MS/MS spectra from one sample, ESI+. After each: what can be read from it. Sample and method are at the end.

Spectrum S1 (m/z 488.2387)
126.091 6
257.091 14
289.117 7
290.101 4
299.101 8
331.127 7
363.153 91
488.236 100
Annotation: A weak lead: PE 16:1, C21H40NO8P, [M+Na]+. Another ion of the same compound would help confirm this. Retention 7.4 min.
Peak formulas, by exact mass: 126.091 = C7H12NO+; 257.091 = C10H19NaO4P+; 289.117 = C11H23NaO5P+; 299.101 = C12H21NaO5P+; 331.127 = C13H25NaO6P+; 363.153 = C14H29NaO7P+; 488.236 = C21H40NNaO8P+ precursor

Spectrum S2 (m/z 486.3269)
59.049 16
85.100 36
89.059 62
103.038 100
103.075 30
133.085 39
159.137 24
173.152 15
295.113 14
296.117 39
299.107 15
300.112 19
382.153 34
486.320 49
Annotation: Tentative composition C22H48NO10+. Retention 7.5 min.
Peak formulas, by exact mass: 59.049 = C3H7O+; 85.100 = C6H13+; 89.059 = C4H9O2+; 103.038 = C4H7O3+; 103.075 = C5H11O2+; 133.085 = C6H13O3+; 159.137 = C9H19O2+; 173.152 = C10H21O2+; 486.320 = C22H48NO10+ precursor

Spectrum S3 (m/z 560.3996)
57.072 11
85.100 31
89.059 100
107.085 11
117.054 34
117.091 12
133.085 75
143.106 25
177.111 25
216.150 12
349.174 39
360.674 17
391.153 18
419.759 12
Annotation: Likely formula C26H54O11 ([M+NH4]+, ion C26H58NO11+). A better scan would help confirm this. Retention 7.5 min.
Peak formulas, by exact mass: 85.100 = C6H13+; 89.059 = C4H9O2+; 107.085 = C8H11+; 117.054 = C5H9O3+; 117.091 = C6H13O2+; 133.085 = C6H13O3+; 143.106 = C8H15O2+; 177.111 = C8H17O4+; 216.150 = C15H20O+•
Chance of each structure for C26H54O11 [M+NH4]+: CCCCCCOCCOCCOCCOCCOCCOCCOCCOCCOCCOCCO: 0.47; something else: 0.53

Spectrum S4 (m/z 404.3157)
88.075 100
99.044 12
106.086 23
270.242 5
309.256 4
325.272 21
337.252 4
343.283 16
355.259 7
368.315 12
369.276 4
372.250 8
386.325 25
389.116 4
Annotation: Tentative composition C25H42NO3+. Retention 7.6 min.
Peak formulas, by exact mass: 88.075 = C4H10NO+; 99.044 = C5H7O2+; 106.086 = C4H12NO2+; 270.242 = C16H32NO2+; 325.272 = C20H37O3+ (C5H5N lost)

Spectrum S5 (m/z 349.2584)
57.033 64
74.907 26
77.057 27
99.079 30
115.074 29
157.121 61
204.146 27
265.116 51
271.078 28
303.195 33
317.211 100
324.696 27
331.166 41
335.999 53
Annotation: Tentative composition C18H37O6+. Retention 7.6 min.

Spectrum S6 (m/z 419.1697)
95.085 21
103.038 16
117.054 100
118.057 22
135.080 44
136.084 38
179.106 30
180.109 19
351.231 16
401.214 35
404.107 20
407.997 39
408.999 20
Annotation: Tentative composition C22H27O8+. Retention 7.6 min.
Peak formulas, by exact mass: 95.085 = C7H11+; 103.038 = C4H7O3+; 117.054 = C5H9O3+; 135.080 = C9H11O+; 179.106 = C11H15O2+

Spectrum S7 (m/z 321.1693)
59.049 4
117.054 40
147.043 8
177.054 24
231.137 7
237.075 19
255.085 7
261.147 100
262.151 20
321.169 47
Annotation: Likely formula C18H24O5 ([M+H]+, ion C18H25O5+). Retention 7.7 min.
Peak formulas, by exact mass: 117.054 = C5H9O3+; 147.043 = C9H7O2+; 177.054 = C10H9O3+; 231.137 = C15H19O2+ (C3H6O3 lost); 237.075 = C12H13O5+ (C6H12 lost); 261.147 = C16H21O3+ (C2H4O2 lost); 321.169 = C18H25O5+ precursor

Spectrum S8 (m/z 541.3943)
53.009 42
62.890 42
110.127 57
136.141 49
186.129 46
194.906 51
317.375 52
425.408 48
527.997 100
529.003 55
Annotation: Tentative composition C27H57O10+. A better scan would help confirm this. Retention 7.7 min.

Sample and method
Source given for the study: environmental samples
Acquired on: LTQ Orbitrap Elite
Material: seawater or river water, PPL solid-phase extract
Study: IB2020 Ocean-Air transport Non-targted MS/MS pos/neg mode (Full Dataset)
